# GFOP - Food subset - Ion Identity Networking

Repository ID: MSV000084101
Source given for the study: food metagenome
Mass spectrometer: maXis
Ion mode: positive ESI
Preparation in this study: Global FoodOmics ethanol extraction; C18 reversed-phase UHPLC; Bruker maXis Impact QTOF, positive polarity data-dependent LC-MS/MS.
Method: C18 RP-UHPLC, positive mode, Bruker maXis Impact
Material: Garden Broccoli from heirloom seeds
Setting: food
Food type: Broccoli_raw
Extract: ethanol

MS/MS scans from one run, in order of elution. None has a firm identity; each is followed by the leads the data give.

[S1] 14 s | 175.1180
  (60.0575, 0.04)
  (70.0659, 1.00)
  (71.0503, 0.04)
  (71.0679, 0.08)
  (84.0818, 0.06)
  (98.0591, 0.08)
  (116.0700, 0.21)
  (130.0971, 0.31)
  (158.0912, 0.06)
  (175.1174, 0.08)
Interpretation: Likely Arginine, NC(N)=NCCCC(N)C(=O)O (C6H14N4O2, [M+H]+). Likely class: Carboxylic acids and derivatives.
Possible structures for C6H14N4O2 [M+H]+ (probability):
- Arginine, NC(N)=NCCCC(N)C(=O)O (85%)
- other (15%)

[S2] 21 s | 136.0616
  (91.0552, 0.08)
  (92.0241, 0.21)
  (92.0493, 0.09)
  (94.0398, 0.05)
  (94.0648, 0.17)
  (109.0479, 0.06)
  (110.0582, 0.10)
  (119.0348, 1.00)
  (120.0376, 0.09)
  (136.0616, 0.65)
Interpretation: Ion formula C5H6N5+; adduct and structure open. Likely class: Imidazopyrimidines. A better scan would help confirm this.

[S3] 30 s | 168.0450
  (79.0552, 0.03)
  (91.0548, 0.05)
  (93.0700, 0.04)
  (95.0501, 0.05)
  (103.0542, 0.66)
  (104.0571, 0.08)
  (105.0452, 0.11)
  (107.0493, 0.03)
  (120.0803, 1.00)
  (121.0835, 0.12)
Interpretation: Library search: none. Formula: undetermined. By mass alone: 103.0542 C8H7+, 91.0548 C7H7+.

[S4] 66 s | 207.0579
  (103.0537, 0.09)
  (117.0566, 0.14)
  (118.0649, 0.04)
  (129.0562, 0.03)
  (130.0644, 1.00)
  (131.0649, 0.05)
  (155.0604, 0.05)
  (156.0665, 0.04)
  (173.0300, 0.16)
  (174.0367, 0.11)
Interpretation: Likely formula C10H10N2OS ([M+H]+, ion C10H11N2OS+). A better scan would help confirm this.
Possible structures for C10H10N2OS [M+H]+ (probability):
- N-hydroxy-2-(1H-indol-3-yl)ethanethioamide, ON=C(S)Cc1c[nH]c2ccccc12 (30%)
- other (70%)

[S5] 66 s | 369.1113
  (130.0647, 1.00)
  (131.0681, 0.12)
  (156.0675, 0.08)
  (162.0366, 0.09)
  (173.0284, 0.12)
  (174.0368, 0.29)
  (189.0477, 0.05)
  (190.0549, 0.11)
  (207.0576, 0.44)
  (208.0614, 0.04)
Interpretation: [M+H]+ of C16H20N2O6S; best candidate, uncertain: 3-Indolylmethyldesulfoglucosinolate, OCC1OC(SC(Cc2c[nH]c3ccccc23)=NO)C(O)C(O)C1O.
Possible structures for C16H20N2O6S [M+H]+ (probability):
- 3-Indolylmethyldesulfoglucosinolate, OCC1OC(SC(Cc2c[nH]c3ccccc23)=NO)C(O)C(O)C1O (66%)
- other (34%)

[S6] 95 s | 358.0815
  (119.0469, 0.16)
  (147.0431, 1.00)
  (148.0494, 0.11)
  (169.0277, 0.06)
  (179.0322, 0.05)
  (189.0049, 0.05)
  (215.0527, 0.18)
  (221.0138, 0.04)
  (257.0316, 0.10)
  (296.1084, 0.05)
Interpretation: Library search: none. Formula: undetermined.

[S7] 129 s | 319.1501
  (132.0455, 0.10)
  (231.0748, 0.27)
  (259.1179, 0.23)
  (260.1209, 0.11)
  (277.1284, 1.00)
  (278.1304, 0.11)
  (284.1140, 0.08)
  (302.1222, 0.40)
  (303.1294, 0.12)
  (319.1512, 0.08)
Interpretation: Ion formula probably C14H19N6O3+.

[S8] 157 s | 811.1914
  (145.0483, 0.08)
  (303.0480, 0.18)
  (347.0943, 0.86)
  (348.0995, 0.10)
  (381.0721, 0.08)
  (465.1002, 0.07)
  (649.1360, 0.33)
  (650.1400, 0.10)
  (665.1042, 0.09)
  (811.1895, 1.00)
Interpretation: Likely formula C33H40O22 ([M+Na]+, ion C33H40NaO22+). Likely class: Flavonoids.
Possible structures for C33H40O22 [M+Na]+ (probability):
- O=c1c(OC2OC(CO)C(O)C(O)C2OC2OC(CO)C(O)C(O)C2O)c(-c2ccc(O)c(O)c2)oc2cc(OC3OC(CO)C(O)C(O)C3O)cc(O)c12 (10%)
- O=c1c(OC2OC(CO)C(O)C(O)C2O)c(-c2ccc(O)c(O)c2)oc2cc(OC3OC(COC4OC(CO)C(O)C(O)C4O)C(O)C(O)C3O)cc(O)c12 (4%)
- other (86%)
